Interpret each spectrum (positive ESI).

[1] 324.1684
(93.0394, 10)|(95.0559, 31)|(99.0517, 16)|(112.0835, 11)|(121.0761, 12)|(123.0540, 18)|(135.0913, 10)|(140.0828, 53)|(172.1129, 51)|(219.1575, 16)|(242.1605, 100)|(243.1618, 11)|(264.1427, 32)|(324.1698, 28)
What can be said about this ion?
Fragments with one fitting formula: 135.0913 C8H11N2+, 121.0761 C7H9N2+. RT = 30 s

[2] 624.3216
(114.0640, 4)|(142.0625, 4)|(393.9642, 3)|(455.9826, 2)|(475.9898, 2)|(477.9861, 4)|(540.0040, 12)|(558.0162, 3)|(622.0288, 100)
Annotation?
Tentative composition C28H50NO14+. The call may need more than this one scan. Much of the strong signal is not assigned to this ion. RT = 105 s

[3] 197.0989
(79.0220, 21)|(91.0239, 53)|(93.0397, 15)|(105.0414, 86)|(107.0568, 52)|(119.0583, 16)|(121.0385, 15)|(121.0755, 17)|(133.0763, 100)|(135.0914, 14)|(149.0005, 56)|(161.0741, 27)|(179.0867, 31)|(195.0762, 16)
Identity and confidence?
Fragments with one fitting formula: 135.0914 C8H11N2+, 121.0755 C7H9N2+. RT = 21 s

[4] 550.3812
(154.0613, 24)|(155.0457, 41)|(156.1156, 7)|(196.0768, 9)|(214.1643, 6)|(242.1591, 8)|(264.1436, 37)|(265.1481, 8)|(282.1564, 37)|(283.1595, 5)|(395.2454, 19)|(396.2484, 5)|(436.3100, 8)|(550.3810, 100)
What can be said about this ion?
Fragments with one fitting formula: 155.0457 C6H7N2O3+, 154.0613 C6H8N3O2+. RT = 94 s

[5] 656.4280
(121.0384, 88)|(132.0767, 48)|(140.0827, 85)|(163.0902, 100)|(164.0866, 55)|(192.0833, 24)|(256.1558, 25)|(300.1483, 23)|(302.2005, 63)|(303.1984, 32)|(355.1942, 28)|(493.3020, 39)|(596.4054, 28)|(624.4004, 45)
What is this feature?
Neutral losses: CH4O to 624.4004, C2H4O2 to 596.4054. RT = 145 s

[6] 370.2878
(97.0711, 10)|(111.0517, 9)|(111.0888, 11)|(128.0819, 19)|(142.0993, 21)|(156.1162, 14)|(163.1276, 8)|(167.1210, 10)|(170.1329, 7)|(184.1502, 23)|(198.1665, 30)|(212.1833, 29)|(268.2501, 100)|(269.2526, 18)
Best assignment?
Fragments with one fitting formula: 128.0819 C5H10N3O+. RT = 71 s

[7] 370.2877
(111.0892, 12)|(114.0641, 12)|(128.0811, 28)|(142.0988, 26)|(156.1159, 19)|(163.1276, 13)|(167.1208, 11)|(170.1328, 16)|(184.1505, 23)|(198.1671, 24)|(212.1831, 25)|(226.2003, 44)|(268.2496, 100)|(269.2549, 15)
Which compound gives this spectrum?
No confident match or formula. RT = 80 s

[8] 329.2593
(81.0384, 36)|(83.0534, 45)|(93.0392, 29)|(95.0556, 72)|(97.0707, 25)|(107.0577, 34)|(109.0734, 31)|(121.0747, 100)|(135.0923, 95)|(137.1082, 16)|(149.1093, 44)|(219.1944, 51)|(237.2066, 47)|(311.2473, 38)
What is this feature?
Tentative composition C21H33N2O+. Much of the strong signal is not assigned to this ion. RT = 127 s

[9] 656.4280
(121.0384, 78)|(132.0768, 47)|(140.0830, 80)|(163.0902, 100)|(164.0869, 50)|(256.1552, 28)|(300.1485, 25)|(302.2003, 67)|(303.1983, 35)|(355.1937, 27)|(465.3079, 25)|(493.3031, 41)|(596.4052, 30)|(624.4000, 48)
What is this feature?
Neutral losses: CH4O to 624.4000, C2H4O2 to 596.4052. RT = 143 s

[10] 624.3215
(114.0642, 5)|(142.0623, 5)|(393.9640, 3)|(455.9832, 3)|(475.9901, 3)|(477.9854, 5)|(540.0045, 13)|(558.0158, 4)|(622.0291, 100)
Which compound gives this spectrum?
Tentative composition C28H50NO14+. The call may need more than this one scan. Much of the strong signal is not assigned to this ion. RT = 103 s

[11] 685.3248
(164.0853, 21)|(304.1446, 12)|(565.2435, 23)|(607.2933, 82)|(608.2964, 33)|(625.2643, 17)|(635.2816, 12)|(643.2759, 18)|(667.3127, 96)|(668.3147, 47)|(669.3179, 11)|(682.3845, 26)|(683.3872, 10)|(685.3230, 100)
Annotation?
Tentative composition C38H45N4O8+. RT = 162 s

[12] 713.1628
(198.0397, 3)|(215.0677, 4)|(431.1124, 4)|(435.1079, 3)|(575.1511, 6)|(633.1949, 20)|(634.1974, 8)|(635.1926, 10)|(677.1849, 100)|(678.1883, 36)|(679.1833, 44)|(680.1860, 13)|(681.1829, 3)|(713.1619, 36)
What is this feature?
Neutral losses: HCl to 677.1849, HPO3 to 633.1949. RT = 99 s

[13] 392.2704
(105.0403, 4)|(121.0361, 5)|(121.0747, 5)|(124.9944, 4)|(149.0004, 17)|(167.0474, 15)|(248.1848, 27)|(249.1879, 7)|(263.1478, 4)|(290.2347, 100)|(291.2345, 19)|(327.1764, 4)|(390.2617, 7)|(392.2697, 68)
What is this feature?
Ranked ion formulas (unconfirmed): C25H34N3O+, score 0.14. RT = 80 s

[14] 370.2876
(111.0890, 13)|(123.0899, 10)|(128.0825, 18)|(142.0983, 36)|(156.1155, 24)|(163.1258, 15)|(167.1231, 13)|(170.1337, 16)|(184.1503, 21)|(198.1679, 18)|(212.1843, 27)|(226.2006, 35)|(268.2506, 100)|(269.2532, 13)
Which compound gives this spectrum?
No annotation. RT = 84 s

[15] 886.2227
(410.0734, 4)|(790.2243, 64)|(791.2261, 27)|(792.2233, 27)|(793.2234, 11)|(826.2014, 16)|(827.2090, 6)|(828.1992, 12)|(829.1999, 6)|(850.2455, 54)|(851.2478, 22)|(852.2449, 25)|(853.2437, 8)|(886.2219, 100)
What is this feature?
Neutral losses: HCl to 850.2455, C2H4O2 to 826.2014. RT = 135 s

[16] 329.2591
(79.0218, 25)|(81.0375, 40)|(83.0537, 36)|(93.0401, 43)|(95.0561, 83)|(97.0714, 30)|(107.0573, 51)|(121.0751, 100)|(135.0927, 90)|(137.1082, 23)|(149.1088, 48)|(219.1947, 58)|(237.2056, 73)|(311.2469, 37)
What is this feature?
Likely Stanozolol, CC12Cc3c[nH]nc3CC1CCC1C2CCC2(C)C1CCC2(C)O or a close isomer (C21H32N2O, [M+H]+). Much of the strong signal is not assigned to this ion. RT = 124 s

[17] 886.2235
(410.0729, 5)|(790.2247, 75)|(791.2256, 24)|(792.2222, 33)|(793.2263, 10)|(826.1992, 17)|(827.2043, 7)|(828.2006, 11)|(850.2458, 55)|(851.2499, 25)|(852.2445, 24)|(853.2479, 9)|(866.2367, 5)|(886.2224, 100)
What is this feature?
Neutral losses: HCl to 850.2458, C2H4O2 to 826.1992. RT = 140 s

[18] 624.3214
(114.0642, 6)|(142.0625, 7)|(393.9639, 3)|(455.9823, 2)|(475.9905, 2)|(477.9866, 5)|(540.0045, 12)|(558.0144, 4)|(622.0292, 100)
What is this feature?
Tentative composition C28H50NO14+. The call may need more than this one scan. Much of the strong signal is not assigned to this ion. RT = 100 s

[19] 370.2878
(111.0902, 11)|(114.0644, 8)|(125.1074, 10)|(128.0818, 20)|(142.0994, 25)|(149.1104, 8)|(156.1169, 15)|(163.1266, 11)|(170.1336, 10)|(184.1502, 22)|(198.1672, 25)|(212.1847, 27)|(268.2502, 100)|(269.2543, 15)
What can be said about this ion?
Fragments with one fitting formula: 128.0818 C5H10N3O+, 125.1074 C7H13N2+. RT = 73 s

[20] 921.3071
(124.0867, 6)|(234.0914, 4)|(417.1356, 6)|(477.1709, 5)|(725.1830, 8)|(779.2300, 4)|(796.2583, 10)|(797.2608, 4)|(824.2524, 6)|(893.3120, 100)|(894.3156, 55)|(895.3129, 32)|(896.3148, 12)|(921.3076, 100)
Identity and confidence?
Neutral losses: CO to 893.3120. Fragments with one fitting formula: 124.0867 C6H10N3+. RT = 68 s

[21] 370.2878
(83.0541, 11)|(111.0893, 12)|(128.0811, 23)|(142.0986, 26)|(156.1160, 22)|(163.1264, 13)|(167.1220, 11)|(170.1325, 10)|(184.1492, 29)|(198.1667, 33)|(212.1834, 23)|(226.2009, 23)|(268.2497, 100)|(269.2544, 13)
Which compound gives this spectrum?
Unassigned. RT = 78 s

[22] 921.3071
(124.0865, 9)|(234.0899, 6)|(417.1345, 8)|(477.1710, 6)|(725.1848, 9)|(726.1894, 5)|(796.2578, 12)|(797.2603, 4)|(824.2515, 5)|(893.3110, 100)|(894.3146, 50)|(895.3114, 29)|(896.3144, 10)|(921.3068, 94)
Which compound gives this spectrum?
Neutral losses: CO to 893.3110. Fragments with one fitting formula: 124.0865 C6H10N3+. RT = 72 s

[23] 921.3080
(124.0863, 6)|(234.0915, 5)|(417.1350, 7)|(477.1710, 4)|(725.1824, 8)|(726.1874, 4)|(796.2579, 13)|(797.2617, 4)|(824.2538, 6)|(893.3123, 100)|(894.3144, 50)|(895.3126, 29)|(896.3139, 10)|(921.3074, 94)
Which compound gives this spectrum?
Neutral losses: CO to 893.3123. Fragments with one fitting formula: 124.0863 C6H10N3+. RT = 70 s

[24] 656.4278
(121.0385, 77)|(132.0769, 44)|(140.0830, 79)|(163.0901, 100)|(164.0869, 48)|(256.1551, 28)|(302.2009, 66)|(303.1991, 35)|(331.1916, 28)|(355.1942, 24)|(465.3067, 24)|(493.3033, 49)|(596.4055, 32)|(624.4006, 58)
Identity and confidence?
Neutral losses: CH4O to 624.4006, C2H4O2 to 596.4055. RT = 140 s

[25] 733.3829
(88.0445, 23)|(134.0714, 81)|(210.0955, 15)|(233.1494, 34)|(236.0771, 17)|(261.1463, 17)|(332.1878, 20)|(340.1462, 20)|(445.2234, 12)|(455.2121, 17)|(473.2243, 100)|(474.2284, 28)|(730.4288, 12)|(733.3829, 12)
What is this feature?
Fragments with one fitting formula: 134.0714 C7H8N3+. Ranked ion formulas (unconfirmed): C40H53N4O9+, score 0.09. RT = 24 s

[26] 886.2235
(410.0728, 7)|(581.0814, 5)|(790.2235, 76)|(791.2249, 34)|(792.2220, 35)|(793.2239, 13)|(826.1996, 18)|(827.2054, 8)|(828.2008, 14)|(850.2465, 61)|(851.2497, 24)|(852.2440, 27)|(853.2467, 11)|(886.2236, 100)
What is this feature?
Neutral losses: HCl to 850.2465, C2H4O2 to 826.1996. RT = 138 s

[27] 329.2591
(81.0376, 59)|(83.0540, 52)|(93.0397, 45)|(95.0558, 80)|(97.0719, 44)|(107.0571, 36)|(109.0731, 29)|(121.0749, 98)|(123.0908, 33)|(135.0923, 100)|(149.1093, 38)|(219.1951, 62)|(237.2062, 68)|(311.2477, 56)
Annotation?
Likely Stanozolol, CC12Cc3c[nH]nc3CC1CCC1C2CCC2(C)C1CCC2(C)O or a close isomer (C21H32N2O, [M+H]+). Much of the strong signal is not assigned to this ion. RT = 128 s

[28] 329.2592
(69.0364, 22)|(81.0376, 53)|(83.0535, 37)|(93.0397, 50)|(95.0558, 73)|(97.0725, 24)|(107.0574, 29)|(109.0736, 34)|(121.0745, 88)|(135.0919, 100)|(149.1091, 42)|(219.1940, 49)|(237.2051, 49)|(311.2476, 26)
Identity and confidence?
Likely Stanozolol, CC12Cc3c[nH]nc3CC1CCC1C2CCC2(C)C1CCC2(C)O or a close isomer (C21H32N2O, [M+H]+). Much of the strong signal is not assigned to this ion. RT = 125 s

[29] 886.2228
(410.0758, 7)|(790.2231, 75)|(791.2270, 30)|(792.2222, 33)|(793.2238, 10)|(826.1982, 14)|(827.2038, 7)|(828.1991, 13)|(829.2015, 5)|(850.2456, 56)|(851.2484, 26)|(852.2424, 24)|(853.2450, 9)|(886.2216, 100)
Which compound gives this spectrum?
Neutral losses: HCl to 850.2456, C2H4O2 to 826.1982. RT = 137 s

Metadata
Species: Moorena bouillonii
Mass spectrometer: impact HD
Shrimp association: shrimp
Latitude and longitude as deposited: 10.57 N, 72.63 E
Extract: dichloromethane-methanol (2:1)
Setting: Lakshadweep Islands
Material: cyanobacterial biomass
Title: Moorena bouillonii extracts
MassIVE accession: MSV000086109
